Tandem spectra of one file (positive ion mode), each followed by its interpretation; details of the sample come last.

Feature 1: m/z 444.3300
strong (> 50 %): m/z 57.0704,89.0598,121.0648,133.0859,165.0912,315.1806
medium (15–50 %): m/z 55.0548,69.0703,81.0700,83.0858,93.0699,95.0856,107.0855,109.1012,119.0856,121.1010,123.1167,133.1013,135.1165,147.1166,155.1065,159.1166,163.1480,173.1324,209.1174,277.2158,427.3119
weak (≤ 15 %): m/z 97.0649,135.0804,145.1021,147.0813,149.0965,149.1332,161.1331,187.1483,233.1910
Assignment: Tentatively CC(C)(C)CC(C)(C)c1ccc(OCCOCCOCCOCCOCCO)cc1 (C24H42O6, [M+NH4]+). It comes off at 4.5 min.
Structure candidates for C24H42O6 [M+NH4]+, most likely first: 0.55 CC(C)(C)CC(C)(C)c1ccc(OCCOCCOCCOCCOCCO)cc1 | 0.45 other
Annotated peaks: 55.0548: C4H7+ | 57.0704: C4H9+ | 69.0703: C5H9+ | 81.0700: C6H9+ | 83.0858: C6H11+ | 93.0699: C7H9+ | 95.0856: C7H11+ | 97.0649: C6H9O+ | 107.0855: C8H11+ | 109.1012: C8H13+ | 119.0856: C9H11+ | 121.0648: C8H9O+ | 121.1010: C9H13+ | 123.1167: C9H15+ | 133.1013: C10H13+ | 135.0804: C9H11O+ | 135.1165: C10H15+ | 145.1021: C11H13+ | 147.0813: C10H11O+ | 147.1166: C11H15+ | 149.0965: C10H13O+ | 149.1332: C11H17+ | 155.1065: C9H15O2+ | 159.1166: C12H15+ | 161.1331: C12H17+ | 163.1480: C12H19+ | 165.0912: C10H13O2+ | 173.1324: C13H17+ | 187.1483: C14H19+ | 209.1174: C12H17O3+ | 233.1910: C16H25O+ | 315.1806: C16H27O6+ (loss of C8H19N)

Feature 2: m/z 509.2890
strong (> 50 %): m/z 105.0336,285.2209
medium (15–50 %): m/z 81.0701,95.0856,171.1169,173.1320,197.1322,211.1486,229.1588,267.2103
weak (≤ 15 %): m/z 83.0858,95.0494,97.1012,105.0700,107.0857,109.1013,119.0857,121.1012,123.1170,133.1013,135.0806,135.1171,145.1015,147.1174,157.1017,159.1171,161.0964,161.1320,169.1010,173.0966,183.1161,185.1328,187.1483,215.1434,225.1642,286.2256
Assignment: C31H41O6+; most likely C31H40O6 as [M+H]+. No structure assigned. It comes off at 4.7 min.
Annotated peaks: 81.0701: C6H9+ | 83.0858: C6H11+ | 95.0494: C6H7O+ | 95.0856: C7H11+ | 97.1012: C7H13+ | 105.0336: C7H5O+ | 105.0700: C8H9+ | 107.0857: C8H11+ | 109.1013: C8H13+ | 119.0857: C9H11+ | 121.1012: C9H13+ | 123.1170: C9H15+ | 133.1013: C10H13+ | 135.0806: C9H11O+ | 135.1171: C10H15+ | 145.1015: C11H13+ | 147.1174: C11H15+ | 157.1017: C12H13+ | 159.1171: C12H15+ | 161.0964: C11H13O+ | 161.1320: C12H17+ | 169.1010: C13H13+ | 171.1169: C13H15+ | 173.0966: C12H13O+ | 173.1320: C13H17+ | 183.1161: C14H15+ | 185.1328: C14H17+ | 187.1483: C14H19+ | 197.1322: C15H17+ | 211.1486: C16H19+ | 215.1434: C15H19O+ | 225.1642: C17H21+ | 229.1588: C16H21O+ | 267.2103: C20H27+ | 285.2209: C20H29O+

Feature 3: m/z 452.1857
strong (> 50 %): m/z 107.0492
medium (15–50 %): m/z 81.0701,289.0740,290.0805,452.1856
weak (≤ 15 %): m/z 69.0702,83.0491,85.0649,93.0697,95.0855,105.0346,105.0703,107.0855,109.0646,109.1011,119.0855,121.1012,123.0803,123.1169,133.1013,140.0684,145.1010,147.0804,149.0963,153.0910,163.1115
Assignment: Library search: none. Tentative formulas, best first: C29H26NO4+ 0.70. If right, neutral C29H25NO4, [M+H]+. Assuming C29H26NO4+: fragments: 290.0805 C18H12NO3+, 163.1115 C11H15O+, 153.0910 C9H13O2+, 149.0963 C10H13O+, 147.0804 C10H11O+, 145.1010 C11H13+, 133.1013 C10H13+, 123.1169 C9H15+, 123.0803 C8H11O+, 121.1012 C9H13+, 119.0855 C9H11+, 109.1011 C8H13+, 109.0646 C7H9O+, 107.0855 C8H11+, 107.0492 C7H7O+, 105.0703 C8H9+, 95.0855 C7H11+, 93.0697 C7H9+, 85.0649 C5H9O+, 83.0491 C5H7O+, 81.0701 C6H9+, 69.0702 C5H9+. It comes off at 3.7 min.

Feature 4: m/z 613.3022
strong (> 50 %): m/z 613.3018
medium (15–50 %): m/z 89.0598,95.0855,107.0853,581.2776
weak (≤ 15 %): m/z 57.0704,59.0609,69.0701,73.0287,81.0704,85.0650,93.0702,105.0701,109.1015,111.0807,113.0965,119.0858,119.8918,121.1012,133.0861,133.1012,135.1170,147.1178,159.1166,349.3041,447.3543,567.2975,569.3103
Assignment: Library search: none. Tentative formulas, best first: C34H45O10+ 0.45. Mass differences fit CH4O to 581.2776, CH2O2 to 567.2975. Fragments with one fitting formula: 159.1166 C12H15+, 135.1170 C10H15+, 133.1012 C10H13+, 133.0861 C6H13O3+, 121.1012 C9H13+, 119.0858 C9H11+, 113.0965 C7H13O+, 111.0807 C7H11O+, 109.1015 C8H13+, 107.0853 C8H11+, 105.0701 C8H9+, 95.0855 C7H11+, 93.0702 C7H9+, 89.0598 C4H9O2+, 85.0650 C5H9O+, 81.0704 C6H9+, 73.0287 C3H5O2+, 69.0701 C5H9+, 59.0609 C2H7N2+, 57.0704 C4H9+. Often a marker: 133.0861 (polyethylene glycol unit), 89.0598 (polyethylene glycol unit); isomers are possible. It comes off at 4.9 min.

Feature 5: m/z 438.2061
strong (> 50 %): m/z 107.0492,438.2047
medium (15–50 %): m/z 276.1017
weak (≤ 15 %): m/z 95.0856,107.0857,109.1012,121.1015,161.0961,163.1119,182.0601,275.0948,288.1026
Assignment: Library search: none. Tentative formulas, best first: C29H28NO3+ 0.57; C21H32N3O5S+ 0.41. If right, neutral C29H27NO3, [M+H]+. Assuming C29H28NO3+: main product ions: 288.1026 C19H14NO2+, 276.1017 C18H14NO2+, 182.0601 C12H8NO+, 163.1119 C11H15O+, 161.0961 C11H13O+, 121.1015 C9H13+, 109.1012 C8H13+, 107.0857 C8H11+, 107.0492 C7H7O+, 95.0856 C7H11+. It comes off at 4.0 min.

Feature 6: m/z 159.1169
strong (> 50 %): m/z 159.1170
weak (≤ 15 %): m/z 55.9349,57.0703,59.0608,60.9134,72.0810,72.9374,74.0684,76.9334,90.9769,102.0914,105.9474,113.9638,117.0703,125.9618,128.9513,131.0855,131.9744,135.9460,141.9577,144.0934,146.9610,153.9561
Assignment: Composition C12H15+; not identified further. This scan alone may not settle the call. It comes off at 4.5 min.

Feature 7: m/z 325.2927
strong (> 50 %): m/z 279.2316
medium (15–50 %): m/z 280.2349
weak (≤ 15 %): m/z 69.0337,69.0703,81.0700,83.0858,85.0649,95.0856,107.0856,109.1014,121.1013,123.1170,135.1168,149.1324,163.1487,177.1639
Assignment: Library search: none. Formula: undetermined. Fragments with one fitting formula: 123.1170 C9H15+, 121.1013 C9H13+, 109.1014 C8H13+, 107.0856 C8H11+, 95.0856 C7H11+, 81.0700 C6H9+, 69.0703 C5H9+. It comes off at 4.1 min.

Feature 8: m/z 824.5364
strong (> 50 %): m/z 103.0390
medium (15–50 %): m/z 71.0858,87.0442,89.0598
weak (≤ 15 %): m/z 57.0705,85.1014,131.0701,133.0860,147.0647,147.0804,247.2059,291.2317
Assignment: Tentatively CCCCCCCCCc1ccc(OCCOCCOCCOCCOCCOCCOCCOCCOCCOCCOCCOCCOCC(=O)O)cc1 (C41H74O15, [M+NH4]+). It comes off at 4.7 min.
Structure candidates for C41H74O15 [M+NH4]+, most likely first: 0.64 CCCCCCCCCc1ccc(OCCOCCOCCOCCOCCOCCOCCOCCOCCOCCOCCOCCOCC(=O)O)cc1 | 0.06 CCC(C)CCC(CC)c1ccc(OCCOCCOCCOCCOCCOCCOCCOCCOCCOCCOCCOCCOCC(=O)O)cc1 | 0.03 CCCCCCCCc1ccc(OCCOCCOCCOCCOCCOCCOCCOCCOCCOCCOCCOCCOCC(=O)OC)cc1 | 0.27 other
Annotated peaks: 57.0705: C4H9+ | 71.0858: C5H11+ | 85.1014: C6H13+ | 87.0442: C4H7O2+ | 89.0598: C4H9O2+ | 103.0390: C4H7O3+ | 131.0701: C6H11O3+ | 133.0860: C6H13O3+ | 147.0647: C6H11O4+ | 147.0804: C10H11O+ | 247.2059: C17H27O+ | 291.2317: C19H31O2+

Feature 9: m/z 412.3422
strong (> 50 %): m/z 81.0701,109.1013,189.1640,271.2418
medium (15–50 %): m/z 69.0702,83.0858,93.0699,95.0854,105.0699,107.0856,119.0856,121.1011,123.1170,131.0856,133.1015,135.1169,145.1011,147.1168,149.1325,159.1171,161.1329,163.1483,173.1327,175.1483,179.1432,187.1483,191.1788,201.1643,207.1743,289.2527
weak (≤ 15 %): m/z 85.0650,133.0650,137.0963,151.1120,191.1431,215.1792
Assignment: Best ion formula, uncertain: C24H46NO4+. It comes off at 3.9 min.
Annotated peaks: 69.0702: C5H9+ | 81.0701: C6H9+ | 83.0858: C6H11+ | 85.0650: C5H9O+ | 93.0699: C7H9+ | 95.0854: C7H11+ | 105.0699: C8H9+ | 107.0856: C8H11+ | 109.1013: C8H13+ | 119.0856: C9H11+ | 121.1011: C9H13+ | 123.1170: C9H15+ | 131.0856: C10H11+ | 133.0650: C9H9O+ | 133.1015: C10H13+ | 135.1169: C10H15+ | 137.0963: C9H13O+ | 145.1011: C11H13+ | 147.1168: C11H15+ | 149.1325: C11H17+ | 151.1120: C10H15O+ | 159.1171: C12H15+ | 161.1329: C12H17+ | 163.1483: C12H19+ | 173.1327: C13H17+ | 175.1483: C13H19+ | 179.1432: C12H19O+ | 187.1483: C14H19+ | 189.1640: C14H21+ | 191.1431: C13H19O+ | 191.1788: C14H23+ | 201.1643: C15H21+ | 207.1743: C14H23O+ | 215.1792: C16H23+ (loss of C8H23NO4)

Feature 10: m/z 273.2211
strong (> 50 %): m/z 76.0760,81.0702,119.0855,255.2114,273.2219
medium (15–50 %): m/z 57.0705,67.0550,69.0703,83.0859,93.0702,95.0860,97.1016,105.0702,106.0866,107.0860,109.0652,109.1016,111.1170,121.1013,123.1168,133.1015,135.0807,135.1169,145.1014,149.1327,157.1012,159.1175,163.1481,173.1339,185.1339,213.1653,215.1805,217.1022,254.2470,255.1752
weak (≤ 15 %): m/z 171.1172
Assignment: Composition C19H29O+; not identified further. It comes off at 4.2 min.
Annotated peaks: 57.0705: C4H9+ | 67.0550: C5H7+ | 69.0703: C5H9+ | 81.0702: C6H9+ (loss of C13H20O) | 83.0859: C6H11+ (loss of C13H18O) | 93.0702: C7H9+ (loss of C12H20O) | 95.0860: C7H11+ (loss of C12H18O) | 97.1016: C7H13+ (loss of C12H16O) | 105.0702: C8H9+ (loss of C11H20O) | 107.0860: C8H11+ (loss of C11H18O) | 109.0652: C7H9O+ (loss of C12H20) | 109.1016: C8H13+ (loss of C11H16O) | 111.1170: C8H15+ (loss of C11H14O) | 119.0855: C9H11+ (loss of C10H18O) | 121.1013: C9H13+ (loss of C10H16O) | 123.1168: C9H15+ (loss of C10H14O) | 133.1015: C10H13+ (loss of C9H16O) | 135.0807: C9H11O+ (loss of C10H18) | 135.1169: C10H15+ (loss of C9H14O) | 145.1014: C11H13+ (loss of C8H16O) | 149.1327: C11H17+ (loss of C8H12O) | 157.1012: C12H13+ (loss of C7H16O) | 159.1175: C12H15+ (loss of C7H14O) | 163.1481: C12H19+ (loss of C7H10O) | 171.1172: C13H15+ (loss of C6H14O) | 215.1805: C16H23+ (loss of C3H6O) | 255.2114: C19H27+ (loss of H2O) | 273.2219: C19H29O+ (precursor)

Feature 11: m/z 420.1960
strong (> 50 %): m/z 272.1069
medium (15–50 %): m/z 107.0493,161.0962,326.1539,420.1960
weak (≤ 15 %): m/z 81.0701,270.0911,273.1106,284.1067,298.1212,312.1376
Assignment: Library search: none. Tentative formulas, best first: C21H30N3O4S+ 0.12. Fragments with one fitting formula: 107.0493 C7H7O+. It comes off at 4.4 min.

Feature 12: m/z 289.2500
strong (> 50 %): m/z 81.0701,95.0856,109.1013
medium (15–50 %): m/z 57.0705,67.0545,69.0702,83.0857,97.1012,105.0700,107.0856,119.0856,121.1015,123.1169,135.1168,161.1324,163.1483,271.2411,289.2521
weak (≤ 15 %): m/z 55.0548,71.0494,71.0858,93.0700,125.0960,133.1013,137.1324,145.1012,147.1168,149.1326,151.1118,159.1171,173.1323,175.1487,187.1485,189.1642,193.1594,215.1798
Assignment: Best ion formula, uncertain: C20H33O+. It comes off at 4.4 min.
Annotated peaks: 55.0548: C4H7+ | 57.0705: C4H9+ | 67.0545: C5H7+ | 69.0702: C5H9+ | 71.0494: C4H7O+ | 71.0858: C5H11+ | 81.0701: C6H9+ | 83.0857: C6H11+ | 93.0700: C7H9+ (loss of C13H24O) | 95.0856: C7H11+ (loss of C13H22O) | 97.1012: C7H13+ (loss of C13H20O) | 105.0700: C8H9+ (loss of C12H24O) | 107.0856: C8H11+ (loss of C12H22O) | 109.1013: C8H13+ (loss of C12H20O) | 119.0856: C9H11+ (loss of C11H22O) | 121.1015: C9H13+ (loss of C11H20O) | 123.1169: C9H15+ (loss of C11H18O) | 125.0960: C8H13O+ (loss of C12H20) | 133.1013: C10H13+ (loss of C10H20O) | 135.1168: C10H15+ (loss of C10H18O) | 137.1324: C10H17+ (loss of C10H16O) | 145.1012: C11H13+ (loss of C9H20O) | 147.1168: C11H15+ (loss of C9H18O) | 149.1326: C11H17+ (loss of C9H16O) | 151.1118: C10H15O+ (loss of C10H18) | 159.1171: C12H15+ (loss of C8H18O) | 161.1324: C12H17+ (loss of C8H16O) | 163.1483: C12H19+ (loss of C8H14O) | 173.1323: C13H17+ (loss of C7H16O) | 175.1487: C13H19+ (loss of C7H14O) | 187.1485: C14H19+ (loss of C6H14O) | 189.1642: C14H21+ (loss of C6H12O) | 193.1594: C13H21O+ (loss of C7H12) | 215.1798: C16H23+ (loss of C4H10O) | 271.2411: C20H31+ (loss of H2O) | 289.2521: C20H33O+ (precursor)

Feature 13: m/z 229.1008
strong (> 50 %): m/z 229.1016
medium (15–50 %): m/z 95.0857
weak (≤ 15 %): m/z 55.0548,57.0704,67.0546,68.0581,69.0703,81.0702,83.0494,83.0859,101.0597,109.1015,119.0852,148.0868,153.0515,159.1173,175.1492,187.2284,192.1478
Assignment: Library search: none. Tentative formulas, best first: C18H13+ 0.57; C10H17N2O2S+ 0.42. Fragments with one fitting formula: 119.0852 C9H11+, 109.1015 C8H13+, 95.0857 C7H11+, 83.0859 C6H11+, 81.0702 C6H9+, 69.0703 C5H9+, 67.0546 C5H7+, 57.0704 C4H9+, 55.0548 C4H7+. It comes off at 4.0 min.

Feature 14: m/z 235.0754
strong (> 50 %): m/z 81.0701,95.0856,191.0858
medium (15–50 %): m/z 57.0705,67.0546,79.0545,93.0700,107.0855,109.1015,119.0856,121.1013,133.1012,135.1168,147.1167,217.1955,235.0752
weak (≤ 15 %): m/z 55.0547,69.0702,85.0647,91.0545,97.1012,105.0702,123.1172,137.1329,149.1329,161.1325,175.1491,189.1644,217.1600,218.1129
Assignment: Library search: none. Tentative formulas, best first: C16H11O2+ 0.25. Mass differences fit CO2 to 191.0858. Fragments with one fitting formula: 123.1172 C9H15+, 109.1015 C8H13+, 95.0856 C7H11+, 93.0700 C7H9+, 81.0701 C6H9+, 79.0545 C6H7+, 69.0702 C5H9+, 67.0546 C5H7+, 57.0705 C4H9+, 55.0547 C4H7+. It comes off at 3.7 min.

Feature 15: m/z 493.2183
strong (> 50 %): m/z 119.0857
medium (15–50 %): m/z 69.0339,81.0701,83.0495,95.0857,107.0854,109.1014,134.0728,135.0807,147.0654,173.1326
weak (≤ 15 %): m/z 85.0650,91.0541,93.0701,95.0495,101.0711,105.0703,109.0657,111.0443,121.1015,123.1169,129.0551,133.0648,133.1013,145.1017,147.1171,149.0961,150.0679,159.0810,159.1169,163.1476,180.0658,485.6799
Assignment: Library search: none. Tentative formulas, best first: C24H33N2O9+ 0.37. Fragments with one fitting formula: 173.1326 C13H17+, 159.1169 C12H15+, 147.1171 C11H15+, 145.1017 C11H13+, 135.0807 C9H11O+, 133.1013 C10H13+, 129.0551 C6H9O3+, 121.1015 C9H13+, 119.0857 C9H11+, 111.0443 C6H7O2+, 109.1014 C8H13+, 107.0854 C8H11+, 105.0703 C8H9+, 101.0711 C4H9N2O+, 95.0857 C7H11+, 93.0701 C7H9+, 85.0650 C5H9O+, 83.0495 C5H7O+, 81.0701 C6H9+, 69.0339 C4H5O+. It comes off at 3.9 min.

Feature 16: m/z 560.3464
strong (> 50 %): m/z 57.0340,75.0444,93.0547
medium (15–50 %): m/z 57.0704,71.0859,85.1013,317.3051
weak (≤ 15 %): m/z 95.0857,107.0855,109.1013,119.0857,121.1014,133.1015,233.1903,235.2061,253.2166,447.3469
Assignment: A weak lead: SQMG O-16:0, C25H50O10S, [M+NH4]+. It comes off at 4.4 min.
Annotated peaks: 57.0340: C3H5O+ | 57.0704: C4H9+ | 71.0859: C5H11+ | 75.0444: C3H7O2+ | 85.1013: C6H13+ | 93.0547: C3H9O3+ | 95.0857: C7H11+ | 107.0855: C8H11+ | 109.1013: C8H13+ | 119.0857: C9H11+ | 121.1014: C9H13+ | 133.1015: C10H13+ | 233.1903: C16H25O+ | 235.2061: C16H27O+ | 253.2166: C16H29O2+ | 317.3051: C19H41O3+

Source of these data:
Source given for the study: environmental samples
MS platform: Q Exactive
Preparation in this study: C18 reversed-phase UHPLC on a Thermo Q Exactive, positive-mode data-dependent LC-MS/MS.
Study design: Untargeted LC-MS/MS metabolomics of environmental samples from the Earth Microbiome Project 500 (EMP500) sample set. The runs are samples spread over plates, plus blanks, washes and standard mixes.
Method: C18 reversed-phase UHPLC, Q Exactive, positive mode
Study: EMP 500 Metabolomics
